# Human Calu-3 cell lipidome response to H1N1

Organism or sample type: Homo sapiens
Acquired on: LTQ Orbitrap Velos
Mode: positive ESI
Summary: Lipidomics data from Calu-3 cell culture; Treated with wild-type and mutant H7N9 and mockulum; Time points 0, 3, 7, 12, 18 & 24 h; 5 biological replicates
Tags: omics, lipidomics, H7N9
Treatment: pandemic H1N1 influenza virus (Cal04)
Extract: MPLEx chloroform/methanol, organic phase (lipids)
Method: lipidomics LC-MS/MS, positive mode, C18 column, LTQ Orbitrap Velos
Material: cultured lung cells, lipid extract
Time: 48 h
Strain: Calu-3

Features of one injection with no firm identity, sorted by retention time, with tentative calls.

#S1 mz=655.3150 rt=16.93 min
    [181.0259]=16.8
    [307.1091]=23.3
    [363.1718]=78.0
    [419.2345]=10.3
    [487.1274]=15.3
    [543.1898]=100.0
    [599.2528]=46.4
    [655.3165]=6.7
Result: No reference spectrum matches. Tentative formulas, best first: C40H44N2NaO5+ (score 0.51, explains 100%). Top candidate: [M+Na]+ of C40H44N2O5. Under C40H44N2NaO5+: fragments: 599.2528 C36H36N2NaO5+, 543.1898 C32H28N2NaO5+, 487.1274 C28H20N2NaO5+, 181.0259 C10H6NaO2+. Precursor loses C4H8 to 599.2528.

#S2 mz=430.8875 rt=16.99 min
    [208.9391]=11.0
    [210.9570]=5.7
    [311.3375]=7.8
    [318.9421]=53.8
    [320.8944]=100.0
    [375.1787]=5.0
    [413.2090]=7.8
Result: Reads as inorganic or metal-containing ion.

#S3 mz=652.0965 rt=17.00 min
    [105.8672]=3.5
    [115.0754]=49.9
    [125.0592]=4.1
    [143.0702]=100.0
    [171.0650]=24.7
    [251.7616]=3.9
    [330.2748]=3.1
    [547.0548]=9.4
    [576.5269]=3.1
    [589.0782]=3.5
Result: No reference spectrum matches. Tentative formulas, best first: C21H27NNaO21+ (score 0.15, explains 70%). Small ions: 115.0754 C6H11O2+.

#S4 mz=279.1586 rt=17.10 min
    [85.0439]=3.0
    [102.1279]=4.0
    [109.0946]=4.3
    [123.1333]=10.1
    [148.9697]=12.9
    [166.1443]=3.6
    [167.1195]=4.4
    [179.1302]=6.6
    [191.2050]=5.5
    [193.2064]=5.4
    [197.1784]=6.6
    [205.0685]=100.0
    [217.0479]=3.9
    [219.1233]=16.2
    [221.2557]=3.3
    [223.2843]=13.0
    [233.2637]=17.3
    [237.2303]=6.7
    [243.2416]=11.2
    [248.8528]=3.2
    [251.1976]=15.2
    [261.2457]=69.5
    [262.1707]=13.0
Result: The ion is C16H23O4+. A better scan would help confirm this. Some main peaks are unassigned, so the spectrum may be mixed.

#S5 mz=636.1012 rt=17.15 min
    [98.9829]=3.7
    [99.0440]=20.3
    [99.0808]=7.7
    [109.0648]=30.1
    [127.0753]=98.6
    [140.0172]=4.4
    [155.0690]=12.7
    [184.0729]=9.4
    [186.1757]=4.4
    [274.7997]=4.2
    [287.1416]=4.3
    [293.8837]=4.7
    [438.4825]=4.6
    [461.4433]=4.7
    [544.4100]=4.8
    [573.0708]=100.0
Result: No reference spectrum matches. No confident formula. Small ions: 109.0648 C7H9O+, 99.0808 C6H11O+.

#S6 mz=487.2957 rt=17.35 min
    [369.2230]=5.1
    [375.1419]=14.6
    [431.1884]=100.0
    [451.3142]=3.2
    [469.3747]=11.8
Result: The ion is C29H44O4P+. A better scan would help confirm this. Some main peaks are unassigned, so the spectrum may be mixed.

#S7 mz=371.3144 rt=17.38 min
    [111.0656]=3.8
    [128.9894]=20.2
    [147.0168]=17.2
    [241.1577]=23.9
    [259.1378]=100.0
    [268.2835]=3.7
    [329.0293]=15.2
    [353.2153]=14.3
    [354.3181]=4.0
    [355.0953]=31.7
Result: Ion formula probably C22H43O4+. A better scan would help confirm this. Some main peaks are unassigned, so the spectrum may be mixed.

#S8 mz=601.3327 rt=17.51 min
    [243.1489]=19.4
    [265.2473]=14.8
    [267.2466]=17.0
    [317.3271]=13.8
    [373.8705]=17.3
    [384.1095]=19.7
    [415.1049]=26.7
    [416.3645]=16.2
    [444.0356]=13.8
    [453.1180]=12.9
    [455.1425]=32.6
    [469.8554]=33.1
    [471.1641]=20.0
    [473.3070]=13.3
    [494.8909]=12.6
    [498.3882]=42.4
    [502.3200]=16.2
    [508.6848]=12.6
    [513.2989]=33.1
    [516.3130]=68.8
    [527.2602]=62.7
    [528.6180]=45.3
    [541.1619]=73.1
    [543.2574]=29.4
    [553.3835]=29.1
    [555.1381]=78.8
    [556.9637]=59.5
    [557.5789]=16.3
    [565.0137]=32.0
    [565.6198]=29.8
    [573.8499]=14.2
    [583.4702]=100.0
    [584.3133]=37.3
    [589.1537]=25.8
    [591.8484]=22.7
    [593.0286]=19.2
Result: The ion is C27H54O12P+. Another ion of the same compound would help confirm this.

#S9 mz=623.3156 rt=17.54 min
    [282.9412]=8.9
    [443.2520]=100.0 "C21H41NaO6P+ loss of C6H12O6"
    [605.3224]=15.1
Result: A weak lead: LPI 18:0, C27H53O12P, [M+Na]+. A better scan would help confirm this.

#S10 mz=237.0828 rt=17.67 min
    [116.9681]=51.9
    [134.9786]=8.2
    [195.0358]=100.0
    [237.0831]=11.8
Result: Probably not a sample metabolite as such: calcium adduct ion, CaC8H21O3S+.

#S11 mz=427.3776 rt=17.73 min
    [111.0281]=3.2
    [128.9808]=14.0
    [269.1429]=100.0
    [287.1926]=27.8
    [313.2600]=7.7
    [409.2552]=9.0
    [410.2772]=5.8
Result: The ion is C26H51O4+. A better scan would help confirm this. Some main peaks are unassigned, so the spectrum may be mixed.

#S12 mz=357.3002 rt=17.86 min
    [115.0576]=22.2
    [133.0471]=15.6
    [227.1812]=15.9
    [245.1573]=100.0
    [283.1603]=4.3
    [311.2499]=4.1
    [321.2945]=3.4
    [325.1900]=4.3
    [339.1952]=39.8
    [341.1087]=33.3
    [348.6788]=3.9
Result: The ion is C21H41O4+. A better scan would help confirm this. Some main peaks are unassigned, so the spectrum may be mixed.

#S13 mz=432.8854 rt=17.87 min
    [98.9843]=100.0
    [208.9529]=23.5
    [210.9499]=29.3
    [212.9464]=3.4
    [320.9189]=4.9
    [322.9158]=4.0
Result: Reads as inorganic or metal-containing ion.

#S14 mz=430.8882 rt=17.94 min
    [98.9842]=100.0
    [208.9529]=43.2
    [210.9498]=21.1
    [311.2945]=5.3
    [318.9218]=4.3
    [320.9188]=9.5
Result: Reads as inorganic or metal-containing ion.

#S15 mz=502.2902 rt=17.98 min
    [95.0856]=4.5 "C7H11+"
    [120.9661]=55.2
    [121.1011]=3.5
    [135.1167]=4.0
    [164.0082]=36.6 "C2H8NNaO4P+"
    [195.0026]=5.0 "C3H9NaO6P+"
    [265.2520]=3.7
    [339.2890]=100.0 "C21H39O3+ loss of C2H7NNaO4P"
    [361.2706]=6.0 "C21H38NaO3+ loss of C2H8NO4P"
    [459.2477]=15.3 "C21H41NaO7P+ loss of C2H5N"
Result: Ion C23H46NNaO7P+, likely [M+Na]+ of C23H46NO7P; structure open.

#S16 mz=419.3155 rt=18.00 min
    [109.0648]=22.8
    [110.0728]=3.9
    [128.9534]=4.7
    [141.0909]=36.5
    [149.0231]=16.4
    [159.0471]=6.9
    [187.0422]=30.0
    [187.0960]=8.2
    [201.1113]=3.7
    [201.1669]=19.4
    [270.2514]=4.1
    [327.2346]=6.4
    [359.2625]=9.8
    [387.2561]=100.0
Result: Ion formula probably C26H43O4+. A better scan would help confirm this. Some main peaks are unassigned, so the spectrum may be mixed.
